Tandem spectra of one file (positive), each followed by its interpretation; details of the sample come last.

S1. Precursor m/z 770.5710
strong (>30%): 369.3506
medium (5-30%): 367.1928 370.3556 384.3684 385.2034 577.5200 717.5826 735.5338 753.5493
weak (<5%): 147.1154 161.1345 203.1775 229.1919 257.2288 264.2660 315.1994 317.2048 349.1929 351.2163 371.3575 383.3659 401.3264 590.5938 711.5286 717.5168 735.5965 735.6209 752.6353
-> Mass differences fit NH3 to 753.5493, H2O + NH3 to 735.5338. Eluted at 463 s.

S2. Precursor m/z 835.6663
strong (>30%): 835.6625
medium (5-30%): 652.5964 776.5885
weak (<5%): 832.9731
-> Ion formula probably C47H93N2NaO6P+. A better scan would help confirm this. Eluted at 467 s.

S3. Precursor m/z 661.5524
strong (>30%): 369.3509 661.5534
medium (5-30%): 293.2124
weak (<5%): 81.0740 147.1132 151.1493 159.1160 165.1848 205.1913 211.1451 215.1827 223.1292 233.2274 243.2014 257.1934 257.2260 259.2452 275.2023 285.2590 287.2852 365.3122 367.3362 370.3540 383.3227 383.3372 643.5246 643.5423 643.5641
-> Tentative formulas, best first: C40H73N2O5+ 0.73. The first would be C40H72N2O5 as [M+H]+. Under C40H73N2O5+: peaks explained: 643.5423 C40H71N2O4+, 369.3509 C27H45+, 367.3362 C27H43+, 293.2124 C18H29O3+, 275.2023 C18H27O2+, 205.1913 C10H25N2O2+. Eluted at 485 s.

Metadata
Species: Rattus norvegicus
Sample metadata: feeding state: Fast; material: plasma; treatment: caloric restriction 40%; time: 52 weeks of diet; genotype: low capacity runner; method: reversed phase LC-QTOF
Project: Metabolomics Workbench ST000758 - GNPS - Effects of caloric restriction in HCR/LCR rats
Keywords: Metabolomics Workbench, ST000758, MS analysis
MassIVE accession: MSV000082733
